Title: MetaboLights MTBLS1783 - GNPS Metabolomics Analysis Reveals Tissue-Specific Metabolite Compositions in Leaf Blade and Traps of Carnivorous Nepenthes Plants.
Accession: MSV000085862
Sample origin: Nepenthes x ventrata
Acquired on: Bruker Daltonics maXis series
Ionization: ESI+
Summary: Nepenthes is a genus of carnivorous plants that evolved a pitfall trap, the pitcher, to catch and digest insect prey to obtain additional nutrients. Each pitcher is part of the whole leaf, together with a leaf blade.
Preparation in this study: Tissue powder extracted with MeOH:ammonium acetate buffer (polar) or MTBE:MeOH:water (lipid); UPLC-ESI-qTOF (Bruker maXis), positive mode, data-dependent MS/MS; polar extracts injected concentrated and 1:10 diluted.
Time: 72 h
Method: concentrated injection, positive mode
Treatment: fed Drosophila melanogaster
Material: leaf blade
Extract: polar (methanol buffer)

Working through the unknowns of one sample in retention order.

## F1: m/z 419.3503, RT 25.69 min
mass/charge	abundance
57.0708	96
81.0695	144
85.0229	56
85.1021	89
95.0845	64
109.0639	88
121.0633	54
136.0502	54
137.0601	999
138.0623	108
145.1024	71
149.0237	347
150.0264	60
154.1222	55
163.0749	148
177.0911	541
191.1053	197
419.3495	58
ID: Likely formula C27H46O3 ([M+H]+, ion C27H47O3+). Class: Prenol lipids. Estimated probability 0.89.
Chance of each structure for C27H46O3 [M+H]+: Cc1cc(O)cc2c1OC(C)(CCCC(C)CCCC(C)CCCC(C)CO)CC2: 0.49 | other: 0.51
Assigned peaks: m/z 419.3495 C27H47O3+ (precursor) | m/z 191.1053 C12H15O2+ | m/z 177.0911 C11H13O2+ | m/z 163.0749 C10H11O2+ | m/z 137.0601 C8H9O2+ | m/z 109.0639 C7H9O+ | m/z 95.0845 C7H11+ | m/z 81.0695 C6H9+

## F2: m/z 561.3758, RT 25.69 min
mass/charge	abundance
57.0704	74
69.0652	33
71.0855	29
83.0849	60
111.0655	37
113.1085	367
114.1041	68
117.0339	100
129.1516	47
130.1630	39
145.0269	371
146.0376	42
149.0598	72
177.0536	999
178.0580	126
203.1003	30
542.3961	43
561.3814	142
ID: [M+H]+ of C33H52O7, probably COc1cc(C=CC(=O)OCC2COC(=O)CCCCCCCCCCCCCCCCCCCO2)ccc1O. Estimated probability 0.70.
Chance of each structure for C33H52O7 [M+H]+: COc1cc(C=CC(=O)OCC2COC(=O)CCCCCCCCCCCCCCCCCCCO2)ccc1O: 0.70 | other: 0.30
Assigned peaks: m/z 561.3814 C33H53O7+ (precursor) | m/z 177.0536 C10H9O3+ feruloyl acylium | m/z 149.0598 C9H9O2+ from *C=Cc1ccc(O)c(OC)c1 | m/z 117.0339 C8H5O+ | m/z 83.0849 C6H11+ | m/z 57.0704 C4H9+

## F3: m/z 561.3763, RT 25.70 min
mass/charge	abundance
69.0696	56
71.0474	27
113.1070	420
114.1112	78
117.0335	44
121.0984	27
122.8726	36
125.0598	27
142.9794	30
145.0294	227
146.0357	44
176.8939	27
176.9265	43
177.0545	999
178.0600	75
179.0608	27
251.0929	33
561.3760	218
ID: Low-mass fragments fit 113.1070 C6H13N2+, 69.0696 C5H9+.

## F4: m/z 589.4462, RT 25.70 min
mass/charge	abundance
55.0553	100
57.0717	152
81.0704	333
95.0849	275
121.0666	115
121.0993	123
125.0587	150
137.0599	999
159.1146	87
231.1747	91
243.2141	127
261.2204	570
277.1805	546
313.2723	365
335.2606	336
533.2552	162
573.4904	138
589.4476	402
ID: Ion formula probably C36H61O6+. A better scan would help confirm this. Estimated probability 0.81.
Assigned peaks: m/z 589.4476 C36H61O6+ (precursor) | m/z 313.2723 C19H37O3+ | m/z 277.1805 C17H25O3+ | m/z 261.2204 C18H29O+ | m/z 231.1747 C16H23O+ | m/z 137.0599 C8H9O2+ | m/z 125.0587 C7H9O2+ | m/z 95.0849 C7H11+ | m/z 81.0704 C6H9+

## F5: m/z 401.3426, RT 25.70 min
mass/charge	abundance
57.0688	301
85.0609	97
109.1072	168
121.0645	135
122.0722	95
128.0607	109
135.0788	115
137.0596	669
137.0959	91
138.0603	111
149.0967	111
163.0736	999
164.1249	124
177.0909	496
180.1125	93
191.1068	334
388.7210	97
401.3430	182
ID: Low-mass fragments fit 149.0967 C10H13O+, 57.0688 C4H9+.

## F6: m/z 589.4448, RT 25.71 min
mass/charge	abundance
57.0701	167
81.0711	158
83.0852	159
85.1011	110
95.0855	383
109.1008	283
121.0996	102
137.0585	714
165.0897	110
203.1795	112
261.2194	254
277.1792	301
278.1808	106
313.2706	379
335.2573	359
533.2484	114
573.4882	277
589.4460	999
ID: Ion formula probably C36H61O6+. Estimated probability 0.64.
Assigned peaks: m/z 589.4460 C36H61O6+ (precursor) | m/z 335.2573 C21H35O3+ | m/z 277.1792 C17H25O3+ | m/z 261.2194 C18H29O+ | m/z 203.1795 C15H23+ | m/z 165.0897 C10H13O2+ | m/z 137.0585 C8H9O2+ | m/z 109.1008 C8H13+ | m/z 95.0855 C7H11+ | m/z 85.1011 C6H13+ | m/z 83.0852 C6H11+ | m/z 57.0701 C4H9+

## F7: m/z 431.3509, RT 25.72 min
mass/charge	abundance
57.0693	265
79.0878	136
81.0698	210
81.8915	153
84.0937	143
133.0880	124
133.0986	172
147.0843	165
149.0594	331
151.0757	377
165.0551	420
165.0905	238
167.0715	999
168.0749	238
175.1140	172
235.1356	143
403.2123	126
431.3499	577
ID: Ion formula probably C28H47O3+.

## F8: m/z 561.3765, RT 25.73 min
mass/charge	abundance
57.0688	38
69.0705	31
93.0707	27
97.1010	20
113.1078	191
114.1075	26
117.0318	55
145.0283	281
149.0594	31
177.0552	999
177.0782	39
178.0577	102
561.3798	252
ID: [M+H]+ of C33H52O7, probably COc1cc(C=CC(=O)OCC2COC(=O)CCCCCCCCCCCCCCCCCCCO2)ccc1O. Estimated probability 0.72.
Chance of each structure for C33H52O7 [M+H]+: COc1cc(C=CC(=O)OCC2COC(=O)CCCCCCCCCCCCCCCCCCCO2)ccc1O: 0.72 | other: 0.28
Assigned peaks: m/z 561.3798 C33H53O7+ (precursor) | m/z 177.0552 C10H9O3+ feruloyl acylium | m/z 145.0283 C9H5O2+

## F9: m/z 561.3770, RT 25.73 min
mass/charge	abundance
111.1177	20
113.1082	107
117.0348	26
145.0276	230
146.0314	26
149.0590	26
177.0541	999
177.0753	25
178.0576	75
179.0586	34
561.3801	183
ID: [M+H]+ of C33H52O7, probably COc1cc(C=CC(=O)OCC2COC(=O)CCCCCCCCCCCCCCCCCCCO2)ccc1O. Estimated probability 0.72.
Chance of each structure for C33H52O7 [M+H]+: COc1cc(C=CC(=O)OCC2COC(=O)CCCCCCCCCCCCCCCCCCCO2)ccc1O: 0.72 | other: 0.28
Assigned peaks: m/z 561.3801 C33H53O7+ (precursor) | m/z 177.0541 C10H9O3+ feruloyl acylium | m/z 145.0276 C9H5O2+

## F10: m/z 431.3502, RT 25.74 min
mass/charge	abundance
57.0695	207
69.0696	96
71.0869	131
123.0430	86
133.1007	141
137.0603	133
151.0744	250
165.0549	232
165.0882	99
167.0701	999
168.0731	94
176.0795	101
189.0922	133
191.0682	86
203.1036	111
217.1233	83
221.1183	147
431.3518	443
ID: Ion formula probably C28H47O3+. Estimated probability 0.83.
Assigned peaks: m/z 431.3518 C28H47O3+ (precursor) | m/z 167.0701 C9H11O3+ | m/z 165.0549 C9H9O3+ | m/z 151.0744 C9H11O2+ | m/z 137.0603 C8H9O2+ | m/z 133.1007 C10H13+ | m/z 123.0430 C7H7O2+ | m/z 69.0696 C5H9+ | m/z 57.0695 C4H9+

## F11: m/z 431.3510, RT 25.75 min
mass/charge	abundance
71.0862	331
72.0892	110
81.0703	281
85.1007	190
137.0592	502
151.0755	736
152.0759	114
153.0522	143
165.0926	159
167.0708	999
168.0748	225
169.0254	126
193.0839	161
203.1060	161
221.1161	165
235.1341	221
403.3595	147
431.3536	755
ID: Ion formula probably C28H47O3+. Estimated probability 0.75.
Assigned peaks: m/z 431.3536 C28H47O3+ (precursor) | m/z 221.1161 C13H17O3+ | m/z 203.1060 C13H15O2+ | m/z 167.0708 C9H11O3+ | m/z 151.0755 C9H11O2+ | m/z 137.0592 C8H9O2+ | m/z 85.1007 C6H13+ | m/z 81.0703 C6H9+ | m/z 71.0862 C5H11+

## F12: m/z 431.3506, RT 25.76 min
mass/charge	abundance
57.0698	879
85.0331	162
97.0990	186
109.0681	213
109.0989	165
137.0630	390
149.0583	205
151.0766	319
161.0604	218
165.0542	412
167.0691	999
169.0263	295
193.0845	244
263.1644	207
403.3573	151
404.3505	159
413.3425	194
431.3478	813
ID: The ion is C28H47O3+.

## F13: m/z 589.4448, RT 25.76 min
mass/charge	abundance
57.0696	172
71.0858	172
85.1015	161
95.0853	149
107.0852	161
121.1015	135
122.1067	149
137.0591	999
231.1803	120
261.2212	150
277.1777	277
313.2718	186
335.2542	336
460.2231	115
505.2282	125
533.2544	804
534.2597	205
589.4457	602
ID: The ion is C36H61O6+. A better scan would help confirm this. Estimated probability 0.92.
Assigned peaks: m/z 589.4457 C36H61O6+ (precursor) | m/z 313.2718 C19H37O3+ | m/z 277.1777 C17H25O3+ | m/z 261.2212 C18H29O+ | m/z 137.0591 C8H9O2+ | m/z 121.1015 C9H13+ | m/z 107.0852 C8H11+ | m/z 95.0853 C7H11+ | m/z 85.1015 C6H13+ | m/z 71.0858 C5H11+ | m/z 57.0696 C4H9+

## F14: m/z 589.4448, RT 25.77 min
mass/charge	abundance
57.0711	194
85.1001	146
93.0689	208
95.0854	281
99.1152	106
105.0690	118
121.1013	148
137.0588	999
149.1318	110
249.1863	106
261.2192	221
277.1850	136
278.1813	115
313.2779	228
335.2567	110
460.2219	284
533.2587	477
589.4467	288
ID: The ion is C36H61O6+. A better scan would help confirm this. Estimated probability 0.92.
Assigned peaks: m/z 589.4467 C36H61O6+ (precursor) | m/z 335.2567 C21H35O3+ | m/z 261.2192 C18H29O+ | m/z 149.1318 C11H17+ | m/z 137.0588 C8H9O2+ | m/z 121.1013 C9H13+ | m/z 105.0690 C8H9+ | m/z 95.0854 C7H11+ | m/z 93.0689 C7H9+ | m/z 85.1001 C6H13+

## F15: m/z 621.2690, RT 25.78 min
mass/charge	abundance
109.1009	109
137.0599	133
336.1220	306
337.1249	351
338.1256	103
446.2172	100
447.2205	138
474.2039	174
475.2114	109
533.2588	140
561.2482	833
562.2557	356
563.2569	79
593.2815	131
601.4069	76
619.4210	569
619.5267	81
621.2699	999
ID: Losses from the precursor: C2H4O2 to 561.2482, C6H10O4 to 475.2114. Low-mass fragments fit 109.1009 C8H13+.

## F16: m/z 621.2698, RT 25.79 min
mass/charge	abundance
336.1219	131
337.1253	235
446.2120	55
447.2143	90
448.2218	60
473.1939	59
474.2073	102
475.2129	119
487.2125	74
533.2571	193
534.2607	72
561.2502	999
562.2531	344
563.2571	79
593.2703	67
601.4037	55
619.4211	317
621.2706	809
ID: Losses from the precursor: C2H4O2 to 561.2502, C6H10O4 to 475.2129.

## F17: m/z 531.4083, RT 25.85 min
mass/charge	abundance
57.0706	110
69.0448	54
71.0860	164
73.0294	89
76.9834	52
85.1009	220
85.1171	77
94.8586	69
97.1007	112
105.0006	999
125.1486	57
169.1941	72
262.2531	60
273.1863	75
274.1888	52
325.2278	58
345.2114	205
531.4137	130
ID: [M+H]+ of C30H58O5S; a weak lead is CCCCCCCCCCCCOC(=O)CCSCCC(=O)OCCCCCCC(O)CCCCC or something close to it. A better scan would help confirm this. Estimated probability 0.69.
Chance of each structure for C30H58O5S [M+H]+: Didodecyl 3,3'-sulphinylbispropionate, CCCCCCCCCCCCOC(=O)CC[S+]([O-])CCC(=O)OCCCCCCCCCCCC: 0.18 | CCCCCCCCCCCCOC(=O)CCSCCC(=O)OCCCCCCC(O)CCCCC: 0.07 | other: 0.75
Assigned peaks: m/z 273.1863 C15H29O2S+ | m/z 169.1941 C12H25+ | m/z 105.0006 C3H5O2S+ | m/z 97.1007 C7H13+ | m/z 85.1009 C6H13+ | m/z 71.0860 C5H11+ | m/z 57.0706 C4H9+

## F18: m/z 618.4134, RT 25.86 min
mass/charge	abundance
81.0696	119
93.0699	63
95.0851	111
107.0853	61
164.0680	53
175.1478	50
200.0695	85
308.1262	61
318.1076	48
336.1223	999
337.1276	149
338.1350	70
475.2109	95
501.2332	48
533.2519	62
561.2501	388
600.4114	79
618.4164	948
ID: Low-mass fragments fit 107.0853 C8H11+, 95.0851 C7H11+, 93.0699 C7H9+, 81.0696 C6H9+.

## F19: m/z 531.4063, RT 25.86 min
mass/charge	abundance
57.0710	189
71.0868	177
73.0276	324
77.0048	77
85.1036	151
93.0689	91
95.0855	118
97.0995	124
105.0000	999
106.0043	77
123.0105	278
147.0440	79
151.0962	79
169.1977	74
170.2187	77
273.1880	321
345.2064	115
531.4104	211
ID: [M+H]+ of C30H58O5S; probably CCCCCCCCCCCCOC(=O)CCSCCC(=O)OCCCCCCC(O)CCCCC or a near isomer. Class: Carboxylic acids and derivatives. Estimated probability 0.82.
Chance of each structure for C30H58O5S [M+H]+: Didodecyl 3,3'-sulphinylbispropionate, CCCCCCCCCCCCOC(=O)CC[S+]([O-])CCC(=O)OCCCCCCCCCCCC: 0.30 | CCCCCCCCCCCCOC(=O)CCSCCC(=O)OCCCCCCC(O)CCCCC: 0.11 | CCCCCCCCCCCCOC(=O)CCSCC(O)C(=O)OCCCCCCCCCCCC: 0.06 | CCCCCCCCCCCCOC(=O)CCSCCC(=O)OCCCCCCCCCCCCO (in silico): 0.05 | CCCCCCCCCCCCOC(=O)CCSCCC(OCCCCCCCCCCCC)=[O+][O-]: 0.03 | other: 0.45
Assigned peaks: m/z 531.4104 C30H59O5S+ (precursor) | m/z 273.1880 C15H29O2S+ | m/z 151.0962 C6H15O4+ | m/z 147.0440 C9H7O2+ | m/z 123.0105 C3H7O3S+ | m/z 105.0000 C3H5O2S+ | m/z 95.0855 C7H11+ | m/z 93.0689 C7H9+ | m/z 77.0048 C2H5OS+ | m/z 73.0276 C3H5O2+

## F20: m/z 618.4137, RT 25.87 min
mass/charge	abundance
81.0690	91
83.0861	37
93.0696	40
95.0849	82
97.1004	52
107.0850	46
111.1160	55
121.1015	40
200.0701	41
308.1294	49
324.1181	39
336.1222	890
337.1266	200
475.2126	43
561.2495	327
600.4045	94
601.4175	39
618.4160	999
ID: Losses from the precursor: H2O to 600.4045. Low-mass fragments fit 111.1160 C8H15+, 107.0850 C8H11+, 97.1004 C7H13+, 95.0849 C7H11+, 81.0690 C6H9+.

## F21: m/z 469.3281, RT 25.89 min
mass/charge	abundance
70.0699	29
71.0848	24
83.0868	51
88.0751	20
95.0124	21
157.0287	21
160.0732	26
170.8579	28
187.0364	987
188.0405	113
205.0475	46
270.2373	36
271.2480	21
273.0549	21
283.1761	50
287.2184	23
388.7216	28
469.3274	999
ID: Ion formula probably C28H46NaO4+. This ion alone may not settle the call. Estimated probability 0.89.
Assigned peaks: m/z 469.3274 C28H46NaO4+ (precursor) | m/z 205.0475 C9H10NaO4+ | m/z 187.0364 C9H8NaO3+

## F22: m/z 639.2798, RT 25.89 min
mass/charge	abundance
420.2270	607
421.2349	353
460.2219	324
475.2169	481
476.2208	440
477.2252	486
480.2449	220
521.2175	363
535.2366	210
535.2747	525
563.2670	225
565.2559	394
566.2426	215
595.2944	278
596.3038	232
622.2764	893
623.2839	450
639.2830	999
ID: Losses from the precursor: CO2 to 595.2944.

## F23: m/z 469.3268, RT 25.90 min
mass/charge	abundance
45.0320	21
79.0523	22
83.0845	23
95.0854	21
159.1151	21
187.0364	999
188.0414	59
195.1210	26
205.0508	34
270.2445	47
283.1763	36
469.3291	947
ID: Ion formula probably C28H46NaO4+. This ion alone may not settle the call. Estimated probability 0.89.
Assigned peaks: m/z 469.3291 C28H46NaO4+ (precursor) | m/z 187.0364 C9H8NaO3+

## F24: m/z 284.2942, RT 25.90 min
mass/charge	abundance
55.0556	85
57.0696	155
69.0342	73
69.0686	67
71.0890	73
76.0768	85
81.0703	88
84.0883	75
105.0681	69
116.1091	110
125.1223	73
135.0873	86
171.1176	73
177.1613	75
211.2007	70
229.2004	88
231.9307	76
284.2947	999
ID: Ion formula probably C18H38NO+.

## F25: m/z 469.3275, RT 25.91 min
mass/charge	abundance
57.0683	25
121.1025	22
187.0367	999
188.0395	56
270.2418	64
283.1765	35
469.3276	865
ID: Ion formula probably C28H46NaO4+. This ion alone may not settle the call. Estimated probability 0.89.
Assigned peaks: m/z 469.3276 C28H46NaO4+ (precursor) | m/z 187.0367 C9H8NaO3+
